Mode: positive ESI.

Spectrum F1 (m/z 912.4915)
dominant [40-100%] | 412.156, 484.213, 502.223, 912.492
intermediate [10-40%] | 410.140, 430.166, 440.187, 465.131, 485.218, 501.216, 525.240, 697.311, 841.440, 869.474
Unassigned. Elutes at 662 s.

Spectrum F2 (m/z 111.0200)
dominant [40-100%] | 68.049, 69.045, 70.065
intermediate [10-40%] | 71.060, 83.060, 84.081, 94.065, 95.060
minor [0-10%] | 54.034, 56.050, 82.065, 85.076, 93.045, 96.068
Not annotated. Elutes at 664 s.

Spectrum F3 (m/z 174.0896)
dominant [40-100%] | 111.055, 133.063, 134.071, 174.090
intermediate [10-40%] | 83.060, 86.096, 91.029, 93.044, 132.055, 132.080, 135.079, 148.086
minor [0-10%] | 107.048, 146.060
Precursor loses C2H2O to 132.080. Low-mass fragments fit 134.071 C7H8N3+, 132.080 C9H10N+, 132.055 C7H6N3+, 86.096 C5H12N+. Elutes at 665 s.

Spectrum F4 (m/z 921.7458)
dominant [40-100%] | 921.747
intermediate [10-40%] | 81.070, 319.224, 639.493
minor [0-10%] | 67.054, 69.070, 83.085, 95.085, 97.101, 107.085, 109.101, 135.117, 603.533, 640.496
Tentative composition C57H102NaO7+. Elutes at 666 s.
Annotated peaks: 67.054 C5H7+; 69.070 C5H9+; 81.070 C6H9+; 83.085 C6H11+; 95.085 C7H11+; 97.101 C7H13+; 107.085 C8H11+; 109.101 C8H13+; 135.117 C10H15+; 319.224 C18H32NaO3+; 639.493 C39H68NaO5+; 921.747 C57H102NaO7+ (precursor)

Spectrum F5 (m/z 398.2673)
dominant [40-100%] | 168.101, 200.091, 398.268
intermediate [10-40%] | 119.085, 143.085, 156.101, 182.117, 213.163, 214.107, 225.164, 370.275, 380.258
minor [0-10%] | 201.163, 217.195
Tentative composition C25H36NO3+. (p = 0.59). Elutes at 667 s.
Annotated peaks: 119.085 C9H11+; 143.085 C11H11+; 156.101 C8H14NO2+; 168.101 C9H14NO2+; 182.117 C10H16NO2+; 201.163 C15H21+; 213.163 C16H21+; 217.195 C16H25+; 225.164 C17H21+; 380.258 C25H34NO2+ (H2O lost); 398.268 C25H36NO3+ (precursor)
Chance of each structure: CC1CC(C)C2C(C=CC(C3(C)OC3C)C2C(=O)C2=C(O)C(C(C)C)N(C)C2=O)C1 as [M+H-H2O]+ 0.14; CC=C(C)C1C(C)=CC2C=CCC(C)C2C1C(O)=C1C(=O)C(C(C)C)N(C)C1=O as [M+H]+ (in silico) 0.04; not listed 0.82

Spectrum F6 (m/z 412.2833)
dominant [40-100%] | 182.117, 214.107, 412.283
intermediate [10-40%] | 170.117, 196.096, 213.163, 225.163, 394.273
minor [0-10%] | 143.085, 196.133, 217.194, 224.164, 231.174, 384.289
Composition C26H38NO3+; not identified further. Likely class: Prenol lipids. (p = 0.99). Elutes at 669 s.
Annotated peaks: 143.085 C11H11+; 170.117 C9H16NO2+; 182.117 C10H16NO2+; 196.096 C10H14NO3+; 196.133 C11H18NO2+; 213.163 C16H21+; 217.194 C16H25+; 224.164 C13H22NO2+; 225.163 C17H21+; 231.174 C16H23O+; 384.289 C25H38NO2+ (CO lost); 394.273 C26H36NO2+ (H2O lost); 412.283 C26H38NO3+ (precursor)

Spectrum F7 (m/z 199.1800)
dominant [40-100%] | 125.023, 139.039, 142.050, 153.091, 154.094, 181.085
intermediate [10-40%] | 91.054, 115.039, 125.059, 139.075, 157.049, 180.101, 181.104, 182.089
Tentative composition C11H23N2O+. This ion alone may not settle the call. Much of the strong signal is not assigned to this ion. Elutes at 674 s.

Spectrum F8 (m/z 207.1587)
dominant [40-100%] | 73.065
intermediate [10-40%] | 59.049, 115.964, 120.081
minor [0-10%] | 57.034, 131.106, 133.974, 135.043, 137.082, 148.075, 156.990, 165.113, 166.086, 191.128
Tentative formulas, best first: C10H23O4+ (38% of fragment height). The first would be C10H22O4 as [M+H]+. Assuming C10H23O4+: fragment formulas: 131.106 C7H15O2+, 73.065 C4H9O+, 59.049 C3H7O+. Elutes at 675 s.

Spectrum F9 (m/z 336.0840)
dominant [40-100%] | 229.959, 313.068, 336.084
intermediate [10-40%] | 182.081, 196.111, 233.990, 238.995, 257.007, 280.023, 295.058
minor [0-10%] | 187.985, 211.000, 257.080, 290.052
Precursor loses C4H8 to 280.023. Elutes at 675 s.

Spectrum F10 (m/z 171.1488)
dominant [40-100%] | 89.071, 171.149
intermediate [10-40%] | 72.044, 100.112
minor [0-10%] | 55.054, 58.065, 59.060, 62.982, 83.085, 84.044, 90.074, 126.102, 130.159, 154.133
Ion C9H19N2O+, likely [M+H]+ of C9H18N2O; structure open. (p = 0.89). Elutes at 676 s.
Annotated peaks: 72.044 C3H6NO+ (C6H13N lost); 83.085 C6H11+ (C3H8N2O lost); 89.071 C3H9N2O+ (C6H10 lost); 100.112 C6H14N+ (C3H5NO lost); 171.149 C9H19N2O+ (precursor)
Chance of each structure for C9H18N2O [M+H]+: 3-Cyclohexyl-1,1-dimethylurea, CN(C)C(=O)NC1CCCCC1 0.28; not listed 0.72

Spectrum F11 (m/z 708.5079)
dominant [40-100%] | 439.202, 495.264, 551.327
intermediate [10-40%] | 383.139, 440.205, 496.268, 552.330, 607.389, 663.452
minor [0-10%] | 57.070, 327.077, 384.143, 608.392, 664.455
Precursor loses C2H7N to 663.452. Low-mass fragments fit 57.070 C4H9+. Tentative formulas, best first: C46H66N3O3+ (61% of fragment height). Elutes at 677 s.

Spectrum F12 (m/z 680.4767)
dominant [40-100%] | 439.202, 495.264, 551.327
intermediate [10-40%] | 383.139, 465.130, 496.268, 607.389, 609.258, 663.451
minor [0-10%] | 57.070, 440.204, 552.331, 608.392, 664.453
[M+NH4]+ of C42H63O4P, probably Tris(2,4-di-tert-butylphenyl)phosphate, CC(C)(C)c1ccc(OP(=O)(Oc2ccc(C(C)(C)C)cc2C(C)(C)C)Oc2ccc(C(C)(C)C)cc2C(C)(C)C)c(C(C)(C)C)c1. Likely class: Organic phosphoric acids and derivatives. (p = 0.86). Elutes at 677 s.
Annotated peaks: 57.070 C4H9+ (*C(C)(C)C); 383.139 C22H24O4P+; 439.202 C26H32O4P+; 495.264 C30H40O4P+; 551.327 C34H48O4P+; 607.389 C38H56O4P+ (C4H11N lost); 663.451 C42H64O4P+ (NH3 lost)
Chance of each structure for C42H63O4P [M+NH4]+: Tris(2,4-di-tert-butylphenyl)phosphate, CC(C)(C)c1ccc(OP(=O)(Oc2ccc(C(C)(C)C)cc2C(C)(C)C)Oc2ccc(C(C)(C)C)cc2C(C)(C)C)c(C(C)(C)C)c1 0.86; not listed 0.14

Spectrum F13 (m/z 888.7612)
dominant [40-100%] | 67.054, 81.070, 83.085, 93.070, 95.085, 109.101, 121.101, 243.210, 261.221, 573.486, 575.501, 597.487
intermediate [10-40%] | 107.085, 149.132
Tentative composition C55H102NO7+. Elutes at 677 s.
Annotated peaks: 67.054 C5H7+; 81.070 C6H9+; 83.085 C6H11+; 93.070 C7H9+; 95.085 C7H11+; 107.085 C8H11+; 109.101 C8H13+; 121.101 C9H13+; 149.132 C11H17+; 243.210 C18H27+; 261.221 C18H29O+; 573.486 C37H65O4+; 575.501 C37H67O4+

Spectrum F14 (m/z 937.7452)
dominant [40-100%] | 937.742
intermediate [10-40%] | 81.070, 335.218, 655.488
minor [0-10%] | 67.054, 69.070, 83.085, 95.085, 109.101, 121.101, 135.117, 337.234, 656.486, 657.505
Tentative composition C57H102NaO8+. Elutes at 679 s.
Annotated peaks: 67.054 C5H7+; 69.070 C5H9+; 81.070 C6H9+; 83.085 C6H11+; 95.085 C7H11+; 109.101 C8H13+; 121.101 C9H13+; 135.117 C10H15+; 335.218 C18H32NaO4+; 337.234 C18H34NaO4+; 655.488 C39H68NaO6+; 937.742 C57H102NaO8+ (precursor)

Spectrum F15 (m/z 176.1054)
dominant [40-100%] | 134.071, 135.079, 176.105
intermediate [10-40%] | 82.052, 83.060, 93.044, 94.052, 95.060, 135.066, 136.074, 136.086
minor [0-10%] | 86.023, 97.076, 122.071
Low-mass fragments fit 136.086 C7H10N3+, 135.066 C6H7N4+, 134.071 C7H8N3+, 122.071 C6H8N3+. Elutes at 684 s.

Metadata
Instrument: Q Exactive
Run type: blank
Method: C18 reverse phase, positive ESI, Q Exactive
Title: Chemical and Genetic Fungal Diversity
